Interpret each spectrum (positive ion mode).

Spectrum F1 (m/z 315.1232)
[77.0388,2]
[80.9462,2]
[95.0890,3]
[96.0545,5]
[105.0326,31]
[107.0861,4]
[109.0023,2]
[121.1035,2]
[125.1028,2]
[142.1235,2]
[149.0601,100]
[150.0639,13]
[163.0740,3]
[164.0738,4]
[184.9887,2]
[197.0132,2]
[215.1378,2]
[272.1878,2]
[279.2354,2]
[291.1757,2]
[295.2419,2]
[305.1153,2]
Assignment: [M+H]+ of C18H18O5, probably Diethylene glycol dibenzoate, O=C(OCCOCCOC(=O)c1ccccc1)c1ccccc1. A better scan would help confirm this. Retention 3.9 min.
Chance of each structure for C18H18O5 [M+H]+: Diethylene glycol dibenzoate, O=C(OCCOCCOC(=O)c1ccccc1)c1ccccc1 87%; not listed 13%
Annotated peaks: 149.0601 = C9H9O2+ (*CCOC(=O)c1ccccc1); 107.0861 = C8H11+; 105.0326 = C7H5O+ benzoyl

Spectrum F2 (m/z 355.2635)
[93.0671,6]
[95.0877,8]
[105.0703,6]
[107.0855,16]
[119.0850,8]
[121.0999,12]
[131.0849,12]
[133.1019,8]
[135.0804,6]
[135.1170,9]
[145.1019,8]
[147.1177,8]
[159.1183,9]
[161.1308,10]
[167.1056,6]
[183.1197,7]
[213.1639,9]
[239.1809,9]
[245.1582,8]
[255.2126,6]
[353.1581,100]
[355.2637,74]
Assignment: Ion formula probably C24H35O2+. Retention 4.0 min.

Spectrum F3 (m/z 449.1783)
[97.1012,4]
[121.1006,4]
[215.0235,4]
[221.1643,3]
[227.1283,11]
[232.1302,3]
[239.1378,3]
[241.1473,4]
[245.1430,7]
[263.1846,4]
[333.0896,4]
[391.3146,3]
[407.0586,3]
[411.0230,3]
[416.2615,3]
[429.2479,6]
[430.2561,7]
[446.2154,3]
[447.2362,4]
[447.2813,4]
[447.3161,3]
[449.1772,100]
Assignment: By mass alone: 121.1006 C9H13+, 97.1012 C7H13+. Retention 3.9 min.

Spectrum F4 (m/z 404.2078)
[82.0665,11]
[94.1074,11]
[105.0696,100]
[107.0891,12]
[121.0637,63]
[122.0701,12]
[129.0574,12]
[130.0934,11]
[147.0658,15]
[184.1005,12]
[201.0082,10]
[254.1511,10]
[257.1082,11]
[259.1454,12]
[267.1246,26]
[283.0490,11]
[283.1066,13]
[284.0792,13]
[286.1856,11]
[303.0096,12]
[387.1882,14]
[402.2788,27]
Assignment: Ion formula probably C22H30NO6+. A better scan would help confirm this. Retention 4.1 min.

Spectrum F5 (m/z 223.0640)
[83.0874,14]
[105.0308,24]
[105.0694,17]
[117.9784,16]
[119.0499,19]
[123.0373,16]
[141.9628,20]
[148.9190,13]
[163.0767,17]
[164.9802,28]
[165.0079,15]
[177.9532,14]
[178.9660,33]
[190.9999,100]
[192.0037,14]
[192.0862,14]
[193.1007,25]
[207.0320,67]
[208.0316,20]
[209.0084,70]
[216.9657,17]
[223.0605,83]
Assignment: By mass alone: 105.0694 C8H9+. Retention 3.8 min.

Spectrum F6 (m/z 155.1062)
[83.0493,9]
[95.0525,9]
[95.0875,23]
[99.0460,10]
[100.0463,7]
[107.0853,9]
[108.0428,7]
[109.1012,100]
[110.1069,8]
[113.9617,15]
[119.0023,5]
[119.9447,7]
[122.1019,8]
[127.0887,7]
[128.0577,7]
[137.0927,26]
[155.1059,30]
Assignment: C9H15O2+; most likely C9H14O2 as [M+H]+. No structure assigned. A better scan would help confirm this. Retention 3.8 min.
Annotated peaks: 155.1059 = C9H15O2+ (precursor); 109.1012 = C8H13+ (CH2O2 lost); 107.0853 = C8H11+ (CH4O2 lost); 83.0493 = C5H7O+ (C4H8O lost)

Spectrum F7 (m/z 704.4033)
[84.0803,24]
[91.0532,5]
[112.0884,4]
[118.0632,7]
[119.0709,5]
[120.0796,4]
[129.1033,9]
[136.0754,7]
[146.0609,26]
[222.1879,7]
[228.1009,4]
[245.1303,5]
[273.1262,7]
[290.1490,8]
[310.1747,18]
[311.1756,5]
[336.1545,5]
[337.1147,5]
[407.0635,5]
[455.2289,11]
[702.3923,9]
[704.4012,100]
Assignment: By mass alone: 136.0754 C8H10NO+, 84.0803 C5H10N+. Retention 3.8 min.

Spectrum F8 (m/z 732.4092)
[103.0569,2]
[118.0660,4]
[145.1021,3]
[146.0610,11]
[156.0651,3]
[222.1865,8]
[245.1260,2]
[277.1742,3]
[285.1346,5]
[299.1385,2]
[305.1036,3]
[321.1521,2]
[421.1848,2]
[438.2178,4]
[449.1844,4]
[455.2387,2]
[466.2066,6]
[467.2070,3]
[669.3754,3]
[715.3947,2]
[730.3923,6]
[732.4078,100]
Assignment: By mass alone: 156.0651 C7H10NO3+. Retention 3.9 min.

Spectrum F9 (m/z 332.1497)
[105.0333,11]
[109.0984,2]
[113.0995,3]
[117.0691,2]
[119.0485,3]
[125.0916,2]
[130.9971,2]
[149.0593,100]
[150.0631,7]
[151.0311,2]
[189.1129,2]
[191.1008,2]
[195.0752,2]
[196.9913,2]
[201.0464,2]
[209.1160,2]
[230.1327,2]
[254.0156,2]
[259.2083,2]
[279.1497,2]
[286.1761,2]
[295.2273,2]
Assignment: Ion formula C18H22NO5+; adduct and structure open. A better scan would help confirm this. Retention 4.1 min.
Annotated peaks: 149.0593 = C9H9O2+ (C9H13NO3 lost); 105.0333 = C7H5O+

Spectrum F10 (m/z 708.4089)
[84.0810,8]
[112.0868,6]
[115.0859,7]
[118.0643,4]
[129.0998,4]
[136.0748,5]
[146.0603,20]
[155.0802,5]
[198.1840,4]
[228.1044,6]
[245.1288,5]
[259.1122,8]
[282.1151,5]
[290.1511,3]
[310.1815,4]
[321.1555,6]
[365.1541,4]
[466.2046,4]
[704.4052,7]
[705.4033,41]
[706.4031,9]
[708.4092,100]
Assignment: By mass alone: 115.0859 C5H11N2O+, 112.0868 C5H10N3+, 84.0810 C5H10N+. Retention 3.8 min.

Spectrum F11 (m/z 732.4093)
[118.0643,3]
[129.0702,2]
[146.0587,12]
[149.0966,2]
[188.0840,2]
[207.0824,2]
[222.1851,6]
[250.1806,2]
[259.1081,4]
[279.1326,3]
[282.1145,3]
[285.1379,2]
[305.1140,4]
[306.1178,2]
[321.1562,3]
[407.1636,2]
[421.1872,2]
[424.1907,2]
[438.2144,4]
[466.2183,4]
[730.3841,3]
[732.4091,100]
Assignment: By mass alone: 118.0643 C8H8N+. Retention 3.9 min.

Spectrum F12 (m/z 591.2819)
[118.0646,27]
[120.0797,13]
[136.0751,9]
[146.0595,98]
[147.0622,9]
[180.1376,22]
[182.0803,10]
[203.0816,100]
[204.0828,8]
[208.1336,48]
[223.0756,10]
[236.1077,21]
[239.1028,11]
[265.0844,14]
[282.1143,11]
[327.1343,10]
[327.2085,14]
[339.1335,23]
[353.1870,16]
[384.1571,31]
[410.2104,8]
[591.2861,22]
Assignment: Ion formula probably C32H39N4O7+. Retention 4.0 min.
Annotated peaks: 591.2861 = C32H39N4O7+ (precursor); 410.2104 = C28H28NO2+ (C4H11N3O5 lost); 384.1571 = C23H20N4O2+•; 353.1870 = C24H23N3+•; 339.1335 = C19H19N2O4+; 282.1143 = C20H14N2+•; 265.0844 = C17H13O3+; 239.1028 = C11H15N2O4+; 223.0756 = C15H11O2+; 208.1336 = C12H18NO2+; 203.0816 = C11H11N2O2+; 182.0803 = C9H12NO3+; 180.1376 = C11H18NO+; 146.0595 = C9H8NO+; 136.0751 = C8H10NO+; 120.0797 = C8H10N+; 118.0646 = C8H8N+

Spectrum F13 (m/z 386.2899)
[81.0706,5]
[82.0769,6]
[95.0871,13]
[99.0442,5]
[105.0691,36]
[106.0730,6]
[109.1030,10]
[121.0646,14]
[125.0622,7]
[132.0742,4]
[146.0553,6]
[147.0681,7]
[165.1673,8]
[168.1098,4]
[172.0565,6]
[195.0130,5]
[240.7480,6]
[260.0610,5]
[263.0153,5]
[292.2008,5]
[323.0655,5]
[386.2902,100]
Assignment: Ion formula probably C21H40NO5+. Retention 4.0 min.

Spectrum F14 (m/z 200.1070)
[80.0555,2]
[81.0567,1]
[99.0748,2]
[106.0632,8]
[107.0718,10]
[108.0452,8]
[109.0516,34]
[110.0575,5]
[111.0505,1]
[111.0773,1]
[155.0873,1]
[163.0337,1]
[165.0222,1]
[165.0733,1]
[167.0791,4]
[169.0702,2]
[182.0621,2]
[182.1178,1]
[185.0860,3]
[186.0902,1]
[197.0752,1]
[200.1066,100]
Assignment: C13H14NO+; most likely C13H13NO as [M+H]+. No structure assigned. Class: Benzene and substituted derivatives. A better scan would help confirm this. Retention 3.9 min.
Annotated peaks: 200.1066 = C13H14NO+ (precursor); 109.0516 = C6H7NO+•; 107.0718 = C7H9N+•

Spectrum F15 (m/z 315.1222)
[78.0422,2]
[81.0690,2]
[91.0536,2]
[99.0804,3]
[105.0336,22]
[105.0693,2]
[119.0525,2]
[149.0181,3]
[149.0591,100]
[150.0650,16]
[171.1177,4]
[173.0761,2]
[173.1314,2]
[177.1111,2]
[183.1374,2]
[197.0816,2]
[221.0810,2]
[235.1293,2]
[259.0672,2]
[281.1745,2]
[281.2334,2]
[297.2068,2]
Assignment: [M+H]+ of C18H18O5, probably Diethylene glycol dibenzoate, O=C(OCCOCCOC(=O)c1ccccc1)c1ccccc1. Retention 3.9 min.
Chance of each structure for C18H18O5 [M+H]+: Diethylene glycol dibenzoate, O=C(OCCOCCOC(=O)c1ccccc1)c1ccccc1 81%; not listed 19%
Annotated peaks: 149.0591 = C9H9O2+ (*CCOC(=O)c1ccccc1); 105.0336 = C7H5O+ benzoyl

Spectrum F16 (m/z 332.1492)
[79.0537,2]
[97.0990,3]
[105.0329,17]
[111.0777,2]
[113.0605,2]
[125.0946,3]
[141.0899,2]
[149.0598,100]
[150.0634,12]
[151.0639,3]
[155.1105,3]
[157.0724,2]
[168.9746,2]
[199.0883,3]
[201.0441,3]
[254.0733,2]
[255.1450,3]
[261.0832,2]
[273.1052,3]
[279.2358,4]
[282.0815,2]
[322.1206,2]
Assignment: Ion formula C18H22NO5+; adduct and structure open. A better scan would help confirm this. Retention 4.2 min.
Annotated peaks: 149.0598 = C9H9O2+ (C9H13NO3 lost); 105.0329 = C7H5O+

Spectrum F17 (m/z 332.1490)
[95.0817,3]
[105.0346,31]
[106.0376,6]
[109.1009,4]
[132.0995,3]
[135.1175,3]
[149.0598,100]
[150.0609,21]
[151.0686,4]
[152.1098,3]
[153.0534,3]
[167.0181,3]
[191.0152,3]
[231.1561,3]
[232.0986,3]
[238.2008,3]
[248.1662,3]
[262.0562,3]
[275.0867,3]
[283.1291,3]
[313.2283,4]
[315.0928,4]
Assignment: Ion formula C18H22NO5+; adduct and structure open. A better scan would help confirm this. Retention 3.9 min.
Annotated peaks: 149.0598 = C9H9O2+ (C9H13NO3 lost); 109.1009 = C8H13+

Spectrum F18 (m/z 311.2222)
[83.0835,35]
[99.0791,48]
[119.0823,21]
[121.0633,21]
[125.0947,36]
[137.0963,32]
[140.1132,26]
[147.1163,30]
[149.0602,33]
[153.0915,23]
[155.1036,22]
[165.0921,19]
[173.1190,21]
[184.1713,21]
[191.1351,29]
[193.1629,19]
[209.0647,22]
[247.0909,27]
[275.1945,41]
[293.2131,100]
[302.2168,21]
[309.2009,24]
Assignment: Ion formula C18H31O4+; adduct and structure open. A better scan would help confirm this. Much of the strong signal is not assigned to this ion. Retention 3.8 min.

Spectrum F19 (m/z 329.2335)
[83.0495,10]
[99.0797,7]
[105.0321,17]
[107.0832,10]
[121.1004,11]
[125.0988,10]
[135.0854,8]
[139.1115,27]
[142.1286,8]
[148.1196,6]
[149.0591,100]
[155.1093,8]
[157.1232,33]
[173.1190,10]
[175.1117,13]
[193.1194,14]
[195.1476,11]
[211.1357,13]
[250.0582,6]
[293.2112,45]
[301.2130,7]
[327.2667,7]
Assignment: Ion formula C18H33O5+; adduct and structure open. A better scan would help confirm this. Retention 3.8 min.
Annotated peaks: 293.2112 = C18H29O3+ (2 H2O lost); 175.1117 = C12H15O+ (C6H18O4 lost); 149.0591 = C9H9O2+ (C9H24O3 lost); 139.1115 = C9H15O+ (C9H18O4 lost); 121.1004 = C9H13+; 99.0797 = C6H11O+; 83.0495 = C5H7O+

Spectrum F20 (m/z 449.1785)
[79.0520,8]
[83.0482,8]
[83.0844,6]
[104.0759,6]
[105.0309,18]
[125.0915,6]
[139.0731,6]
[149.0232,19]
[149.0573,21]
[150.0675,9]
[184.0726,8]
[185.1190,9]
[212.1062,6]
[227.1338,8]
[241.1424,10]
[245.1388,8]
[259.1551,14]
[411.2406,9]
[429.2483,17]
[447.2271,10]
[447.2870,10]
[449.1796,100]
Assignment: Not annotated. Retention 3.9 min.

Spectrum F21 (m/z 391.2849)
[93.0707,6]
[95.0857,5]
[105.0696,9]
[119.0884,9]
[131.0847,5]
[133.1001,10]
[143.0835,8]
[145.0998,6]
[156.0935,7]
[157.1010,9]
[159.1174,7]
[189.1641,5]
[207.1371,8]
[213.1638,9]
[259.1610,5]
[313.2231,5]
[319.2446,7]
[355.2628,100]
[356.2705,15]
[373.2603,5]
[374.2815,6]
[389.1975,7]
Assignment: C24H39O4+; most likely C24H38O4 as [M+H]+. No structure assigned. Class: Steroids and steroid derivatives. Retention 4.0 min.
Annotated peaks: 356.2705 = C24H36O2+•; 355.2628 = C24H35O2+ (2 H2O lost); 213.1638 = C16H21+ (C8H18O4 lost); 207.1371 = C13H19O2+ (C11H20O2 lost); 189.1641 = C14H21+; 157.1010 = C12H13+; 133.1001 = C10H13+; 131.0847 = C10H11+; 105.0696 = C8H9+; 95.0857 = C7H11+

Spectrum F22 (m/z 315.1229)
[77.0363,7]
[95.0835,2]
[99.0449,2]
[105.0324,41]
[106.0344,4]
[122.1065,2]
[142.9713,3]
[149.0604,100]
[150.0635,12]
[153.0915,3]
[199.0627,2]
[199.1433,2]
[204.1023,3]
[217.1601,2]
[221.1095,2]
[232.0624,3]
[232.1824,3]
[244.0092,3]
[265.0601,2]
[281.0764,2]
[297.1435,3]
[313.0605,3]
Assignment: Ion formula C18H19O5+; adduct and structure open. A better scan would help confirm this. Retention 4.0 min.

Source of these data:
Sample origin: Homo sapiens
MS platform: maXis
Study design: Longitudinal fecal metabolomics of human infant stool samples collected at about months of age. The design is observational, with sample groups such as delivery mode (C-section or vaginal) and recent antibiotic use.
Sample: clinical group: born by C-section; extract: 90% EtOH; treatment: antibiotic use within <6 months; material: stool
Project: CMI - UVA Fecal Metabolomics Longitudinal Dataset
